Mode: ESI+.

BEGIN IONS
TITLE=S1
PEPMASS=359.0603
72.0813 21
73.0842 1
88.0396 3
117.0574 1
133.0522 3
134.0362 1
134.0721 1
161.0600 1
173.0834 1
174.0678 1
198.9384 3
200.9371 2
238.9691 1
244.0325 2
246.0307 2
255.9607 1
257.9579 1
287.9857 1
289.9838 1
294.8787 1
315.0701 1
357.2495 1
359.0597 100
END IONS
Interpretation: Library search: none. No confident formula. Low-mass fragments fit 88.0396 C3H6NO2+, 72.0813 C4H10N+. It comes off at 5.0 min.

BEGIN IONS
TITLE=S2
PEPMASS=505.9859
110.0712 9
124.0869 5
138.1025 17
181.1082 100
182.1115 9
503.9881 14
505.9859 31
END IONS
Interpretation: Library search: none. No confident formula. Low-mass fragments fit 138.1025 C7H12N3+, 110.0712 C5H8N3+. It comes off at 5.0 min.

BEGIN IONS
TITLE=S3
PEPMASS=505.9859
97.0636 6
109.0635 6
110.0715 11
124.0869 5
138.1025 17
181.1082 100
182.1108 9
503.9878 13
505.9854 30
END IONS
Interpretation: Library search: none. No confident formula. Low-mass fragments fit 138.1025 C7H12N3+, 124.0869 C6H10N3+, 110.0715 C5H8N3+. It comes off at 5.1 min.

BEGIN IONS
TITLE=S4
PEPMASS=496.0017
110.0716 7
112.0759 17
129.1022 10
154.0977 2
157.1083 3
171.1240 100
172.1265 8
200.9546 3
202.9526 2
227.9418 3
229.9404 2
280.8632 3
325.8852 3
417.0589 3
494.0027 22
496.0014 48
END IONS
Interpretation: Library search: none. No confident formula. Low-mass fragments fit 171.1240 C7H15N4O+, 129.1022 C6H13N2O+, 112.0759 C6H10NO+, 110.0716 C5H8N3+. It comes off at 5.1 min.

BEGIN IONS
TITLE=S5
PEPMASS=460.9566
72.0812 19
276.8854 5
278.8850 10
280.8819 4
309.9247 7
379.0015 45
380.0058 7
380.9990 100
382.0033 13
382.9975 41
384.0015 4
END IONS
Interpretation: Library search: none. No confident formula. Neutral losses: SO3 to 380.9990. Low-mass fragments fit 72.0812 C4H10N+. It comes off at 5.1 min.

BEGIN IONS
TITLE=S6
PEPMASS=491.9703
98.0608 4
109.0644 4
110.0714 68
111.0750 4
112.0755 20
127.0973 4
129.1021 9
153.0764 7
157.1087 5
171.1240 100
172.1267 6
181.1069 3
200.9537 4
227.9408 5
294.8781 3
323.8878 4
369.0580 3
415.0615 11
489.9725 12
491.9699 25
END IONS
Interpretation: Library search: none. No confident formula. Low-mass fragments fit 171.1240 C7H15N4O+, 129.1021 C6H13N2O+, 112.0755 C6H10NO+, 110.0714 C5H8N3+. Often a marker: 110.0714 (histidine immonium); isomers are possible. It comes off at 5.1 min.

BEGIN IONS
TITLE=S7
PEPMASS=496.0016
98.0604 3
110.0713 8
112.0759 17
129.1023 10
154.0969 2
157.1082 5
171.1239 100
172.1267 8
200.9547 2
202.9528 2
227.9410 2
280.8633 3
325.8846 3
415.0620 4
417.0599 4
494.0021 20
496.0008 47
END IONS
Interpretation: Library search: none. No confident formula. Low-mass fragments fit 171.1239 C7H15N4O+, 157.1082 C6H13N4O+, 129.1023 C6H13N2O+, 112.0759 C6H10NO+, 110.0713 C5H8N3+. It comes off at 5.1 min.

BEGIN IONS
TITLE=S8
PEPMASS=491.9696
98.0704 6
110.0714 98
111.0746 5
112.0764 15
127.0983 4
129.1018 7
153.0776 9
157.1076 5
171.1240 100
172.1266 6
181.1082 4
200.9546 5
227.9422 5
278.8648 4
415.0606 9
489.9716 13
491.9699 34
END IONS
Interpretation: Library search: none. No confident formula. Low-mass fragments fit 171.1240 C7H15N4O+, 110.0714 C5H8N3+. Often a marker: 110.0714 (histidine immonium); isomers are possible. It comes off at 5.1 min.

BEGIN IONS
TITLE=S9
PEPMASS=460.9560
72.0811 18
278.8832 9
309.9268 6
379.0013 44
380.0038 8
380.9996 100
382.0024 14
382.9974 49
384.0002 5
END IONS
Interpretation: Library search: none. No confident formula. Neutral losses: SO3 to 380.9996. Low-mass fragments fit 72.0811 C4H10N+. It comes off at 5.1 min.

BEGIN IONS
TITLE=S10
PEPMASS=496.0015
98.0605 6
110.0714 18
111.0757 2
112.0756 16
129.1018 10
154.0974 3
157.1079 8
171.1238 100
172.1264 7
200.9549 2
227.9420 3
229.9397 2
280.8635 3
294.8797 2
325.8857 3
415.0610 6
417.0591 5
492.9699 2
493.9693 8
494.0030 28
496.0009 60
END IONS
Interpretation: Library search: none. No confident formula. Low-mass fragments fit 171.1238 C7H15N4O+, 157.1079 C6H13N4O+, 112.0756 C6H10NO+, 110.0714 C5H8N3+, 98.0605 C5H8NO+. Often a marker: 110.0714 (histidine immonium); isomers are possible. It comes off at 5.1 min.

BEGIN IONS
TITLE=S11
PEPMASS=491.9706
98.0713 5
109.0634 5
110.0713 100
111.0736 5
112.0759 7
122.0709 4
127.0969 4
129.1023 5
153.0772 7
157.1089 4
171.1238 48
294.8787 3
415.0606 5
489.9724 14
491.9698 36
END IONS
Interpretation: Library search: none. No confident formula. Low-mass fragments fit 171.1238 C7H15N4O+, 153.0772 C6H9N4O+, 129.1023 C6H13N2O+, 112.0759 C6H10NO+, 110.0713 C5H8N3+, 98.0713 C4H8N3+. Often a marker: 110.0713 (histidine immonium); isomers are possible. It comes off at 5.2 min.

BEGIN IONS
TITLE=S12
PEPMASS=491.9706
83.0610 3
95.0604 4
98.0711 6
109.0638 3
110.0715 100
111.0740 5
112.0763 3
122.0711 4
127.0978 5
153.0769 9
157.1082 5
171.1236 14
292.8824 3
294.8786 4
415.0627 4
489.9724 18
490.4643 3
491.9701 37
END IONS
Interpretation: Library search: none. No confident formula. Low-mass fragments fit 171.1236 C7H15N4O+, 153.0769 C6H9N4O+, 110.0715 C5H8N3+, 98.0711 C4H8N3+. Often a marker: 110.0715 (histidine immonium); isomers are possible. It comes off at 5.2 min.

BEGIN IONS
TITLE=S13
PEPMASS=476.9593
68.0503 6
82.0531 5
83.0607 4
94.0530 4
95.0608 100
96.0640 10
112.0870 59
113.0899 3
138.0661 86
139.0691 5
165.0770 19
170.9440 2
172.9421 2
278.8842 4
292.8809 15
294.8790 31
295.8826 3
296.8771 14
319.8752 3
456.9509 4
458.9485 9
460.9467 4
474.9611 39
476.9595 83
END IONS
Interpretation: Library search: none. No confident formula. Low-mass fragments fit 138.0661 C6H8N3O+, 112.0870 C5H10N3+, 95.0608 C5H7N2+. It comes off at 5.2 min.

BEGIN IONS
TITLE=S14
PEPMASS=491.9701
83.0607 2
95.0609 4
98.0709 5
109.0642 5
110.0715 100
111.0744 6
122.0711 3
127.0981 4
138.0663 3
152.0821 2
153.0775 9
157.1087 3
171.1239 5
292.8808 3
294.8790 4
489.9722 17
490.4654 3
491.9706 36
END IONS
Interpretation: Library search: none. No confident formula. Low-mass fragments fit 171.1239 C7H15N4O+, 110.0715 C5H8N3+, 98.0709 C4H8N3+. Often a marker: 110.0715 (histidine immonium); isomers are possible. It comes off at 5.2 min.

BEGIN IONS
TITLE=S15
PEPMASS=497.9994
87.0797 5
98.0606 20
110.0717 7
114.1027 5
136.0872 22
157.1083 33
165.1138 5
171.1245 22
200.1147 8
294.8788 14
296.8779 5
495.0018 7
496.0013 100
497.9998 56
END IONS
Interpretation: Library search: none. No confident formula. Low-mass fragments fit 165.1138 C8H13N4+, 157.1083 C6H13N4O+, 136.0872 C7H10N3+, 98.0606 C5H8NO+. It comes off at 5.2 min.

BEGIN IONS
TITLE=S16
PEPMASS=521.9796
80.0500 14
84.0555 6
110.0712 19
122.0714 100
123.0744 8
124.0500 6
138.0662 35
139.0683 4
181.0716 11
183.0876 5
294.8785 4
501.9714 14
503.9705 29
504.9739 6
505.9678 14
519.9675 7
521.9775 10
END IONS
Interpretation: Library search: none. No confident formula. Neutral losses: H2O to 503.9705. Low-mass fragments fit 138.0662 C6H8N3O+, 124.0500 C5H6N3O+, 122.0714 C6H8N3+, 110.0712 C5H8N3+, 84.0555 C3H6N3+, 80.0500 C5H6N+. Often a marker: 110.0712 (histidine immonium); isomers are possible. It comes off at 5.2 min.

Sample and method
Species: Aplysina (sponge)
Study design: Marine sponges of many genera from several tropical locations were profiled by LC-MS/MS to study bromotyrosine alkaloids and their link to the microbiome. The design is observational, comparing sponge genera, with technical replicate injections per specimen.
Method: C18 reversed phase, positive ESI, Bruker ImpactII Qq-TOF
Setting: Florida Keys
Extract: dichloromethane-methanol (1:1)
Material: frozen sponge tissue
Dataset: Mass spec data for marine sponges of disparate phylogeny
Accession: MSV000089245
